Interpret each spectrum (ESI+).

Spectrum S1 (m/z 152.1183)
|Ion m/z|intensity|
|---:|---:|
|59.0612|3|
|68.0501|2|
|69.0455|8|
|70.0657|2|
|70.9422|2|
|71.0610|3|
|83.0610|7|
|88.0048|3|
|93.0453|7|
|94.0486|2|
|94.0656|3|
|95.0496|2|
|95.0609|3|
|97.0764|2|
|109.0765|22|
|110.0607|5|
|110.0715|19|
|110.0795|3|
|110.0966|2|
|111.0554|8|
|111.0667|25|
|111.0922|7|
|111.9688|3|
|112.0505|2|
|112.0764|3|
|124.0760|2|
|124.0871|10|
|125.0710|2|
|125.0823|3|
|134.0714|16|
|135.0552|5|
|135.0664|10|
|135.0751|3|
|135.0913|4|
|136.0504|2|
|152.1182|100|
Ion C8H14N3+, likely [M+H]+ of C8H13N3; structure open. Confidence 0.71. Observed at 13.9 min.
Peaks: 152.1182: C8H14N3+ (precursor) | 124.0871: C6H10N3+ | 111.0922: C6H11N2+ | 110.0966: C7H12N+ | 110.0715: C5H8N3+ | 109.0765: C6H9N2+ | 97.0764: C5H9N2+ | 95.0609: C5H7N2+ | 94.0656: C6H8N+ | 93.0453: C5H5N2+ | 83.0610: C4H7N2+ | 71.0610: C3H7N2+ | 70.0657: C4H8N+ | 69.0455: C3H5N2+ | 68.0501: C4H6N+ | 59.0612: C2H7N2+

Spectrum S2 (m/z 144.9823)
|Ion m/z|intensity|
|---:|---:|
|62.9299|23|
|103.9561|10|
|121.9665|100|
Likely inorganic or metal-containing ion. Confidence 0.80. Observed at 13.9 min.

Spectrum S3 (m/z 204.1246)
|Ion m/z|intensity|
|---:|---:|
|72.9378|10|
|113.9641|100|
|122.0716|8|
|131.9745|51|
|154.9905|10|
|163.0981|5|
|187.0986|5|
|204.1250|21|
Best ion formula, uncertain: C10H14N5+. The call may need more than this one scan. Some main peaks are unassigned, so the spectrum may be mixed. Observed at 13.9 min.

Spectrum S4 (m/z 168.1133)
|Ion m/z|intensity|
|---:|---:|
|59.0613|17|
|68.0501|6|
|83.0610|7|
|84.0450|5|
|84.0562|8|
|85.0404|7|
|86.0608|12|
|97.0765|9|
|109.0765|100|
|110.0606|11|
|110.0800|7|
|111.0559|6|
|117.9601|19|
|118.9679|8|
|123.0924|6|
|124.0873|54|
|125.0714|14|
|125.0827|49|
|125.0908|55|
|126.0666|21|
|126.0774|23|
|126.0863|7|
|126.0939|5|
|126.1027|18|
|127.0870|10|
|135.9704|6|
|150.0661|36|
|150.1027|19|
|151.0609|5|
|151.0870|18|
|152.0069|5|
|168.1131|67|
Ion C8H14N3O+, likely [M+H]+ of C8H13N3O; structure open. Confidence 0.83. Observed at 13.9 min.
Peaks: 168.1131: C8H14N3O+ (precursor) | 151.0870: C8H11N2O+ | 150.1027: C8H12N3+ | 127.0870: C6H11N2O+ | 126.1027: C6H12N3+ | 126.0666: C5H8N3O+ | 125.0714: C6H9N2O+ | 124.0873: C6H10N3+ | 123.0924: C7H11N2+ | 111.0559: C5H7N2O+ | 110.0606: C6H8NO+ | 109.0765: C6H9N2+ | 97.0765: C5H9N2+ | 86.0608: C4H8NO+ | 85.0404: C3H5N2O+ | 84.0562: C3H6N3+ | 84.0450: C4H6NO+ | 83.0610: C4H7N2+ | 68.0501: C4H6N+ | 59.0613: C2H7N2+

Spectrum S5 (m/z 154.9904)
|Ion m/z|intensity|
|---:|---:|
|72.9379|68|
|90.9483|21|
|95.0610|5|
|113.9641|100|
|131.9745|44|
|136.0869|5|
Likely inorganic or metal-containing ion. Confidence 0.80. Observed at 13.9 min.

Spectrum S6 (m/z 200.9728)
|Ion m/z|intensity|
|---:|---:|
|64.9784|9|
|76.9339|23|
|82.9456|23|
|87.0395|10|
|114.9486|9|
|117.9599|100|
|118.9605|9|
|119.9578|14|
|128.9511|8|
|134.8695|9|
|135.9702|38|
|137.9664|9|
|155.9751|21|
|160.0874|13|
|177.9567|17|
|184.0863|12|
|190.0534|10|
Likely inorganic or metal-containing ion. Confidence 0.80. Observed at 13.9 min.

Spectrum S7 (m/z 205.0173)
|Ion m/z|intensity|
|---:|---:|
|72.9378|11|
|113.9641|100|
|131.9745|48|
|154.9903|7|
Likely inorganic or metal-containing ion. Confidence 0.80. Observed at 13.9 min.

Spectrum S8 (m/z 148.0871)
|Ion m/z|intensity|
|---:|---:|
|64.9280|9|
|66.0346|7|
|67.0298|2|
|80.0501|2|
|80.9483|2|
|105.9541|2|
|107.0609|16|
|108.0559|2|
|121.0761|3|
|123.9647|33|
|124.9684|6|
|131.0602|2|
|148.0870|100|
Ion formula C8H10N3+; adduct and structure open. Observed at 13.9 min.

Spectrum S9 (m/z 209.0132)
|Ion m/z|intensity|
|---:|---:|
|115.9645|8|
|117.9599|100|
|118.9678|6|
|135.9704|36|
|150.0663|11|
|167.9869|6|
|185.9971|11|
Likely inorganic or metal-containing ion. Confidence 0.80. Observed at 13.9 min.

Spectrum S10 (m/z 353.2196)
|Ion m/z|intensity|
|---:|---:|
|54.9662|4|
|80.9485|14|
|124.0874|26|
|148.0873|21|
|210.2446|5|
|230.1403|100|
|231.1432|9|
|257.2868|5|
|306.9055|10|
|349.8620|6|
Small ions: 148.0873 C8H10N3+, 124.0874 C6H10N3+. Observed at 13.9 min.

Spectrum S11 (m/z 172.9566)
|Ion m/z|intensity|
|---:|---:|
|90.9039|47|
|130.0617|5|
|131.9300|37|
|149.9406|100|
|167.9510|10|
Likely inorganic or metal-containing ion. Confidence 0.80. Observed at 13.9 min.

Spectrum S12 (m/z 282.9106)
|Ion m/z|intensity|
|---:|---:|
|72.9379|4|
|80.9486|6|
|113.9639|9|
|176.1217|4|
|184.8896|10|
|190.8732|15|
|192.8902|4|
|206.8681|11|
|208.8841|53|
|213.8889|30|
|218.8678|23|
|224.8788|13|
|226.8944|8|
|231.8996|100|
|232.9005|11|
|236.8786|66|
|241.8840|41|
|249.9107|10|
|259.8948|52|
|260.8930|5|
Likely inorganic or metal-containing ion. Confidence 0.80. Observed at 13.9 min.

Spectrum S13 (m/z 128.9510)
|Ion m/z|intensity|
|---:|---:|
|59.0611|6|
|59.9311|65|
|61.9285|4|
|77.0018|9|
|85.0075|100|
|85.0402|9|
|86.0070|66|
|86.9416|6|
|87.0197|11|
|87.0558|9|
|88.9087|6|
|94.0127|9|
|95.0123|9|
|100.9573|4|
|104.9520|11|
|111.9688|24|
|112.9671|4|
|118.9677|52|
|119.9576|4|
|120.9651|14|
Likely inorganic or metal-containing ion. Confidence 0.80. Observed at 14.0 min.

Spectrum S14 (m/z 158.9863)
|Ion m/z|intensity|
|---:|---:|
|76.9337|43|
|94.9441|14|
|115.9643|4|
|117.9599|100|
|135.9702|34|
Likely inorganic or metal-containing ion. Confidence 0.80. Observed at 14.0 min.

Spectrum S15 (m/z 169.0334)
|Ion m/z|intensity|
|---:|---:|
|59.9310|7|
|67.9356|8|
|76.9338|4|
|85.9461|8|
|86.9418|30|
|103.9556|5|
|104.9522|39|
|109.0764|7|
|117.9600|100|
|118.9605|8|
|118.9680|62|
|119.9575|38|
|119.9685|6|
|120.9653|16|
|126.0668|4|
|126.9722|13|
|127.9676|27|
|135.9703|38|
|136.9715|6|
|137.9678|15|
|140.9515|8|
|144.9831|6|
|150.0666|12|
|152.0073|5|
Likely inorganic or metal-containing ion. Confidence 0.80. Observed at 14.0 min.

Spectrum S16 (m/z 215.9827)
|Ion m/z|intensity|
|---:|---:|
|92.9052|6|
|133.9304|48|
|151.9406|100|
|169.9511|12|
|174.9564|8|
Likely inorganic or metal-containing ion. Confidence 0.80. Observed at 14.0 min.

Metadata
Instrument: Q Exactive
Study design: Serum from mice infected with lymphocytic choriomeningitis virus (LCMV) was profiled by untargeted LC-MS/MS. Runs include infected serum samples plus blanks, washes and standard mixes.
Run details: method: C18 RP UHPLC, Q Exactive, positive mode; run type: blank
Study: Lab Serum Samples 11122019
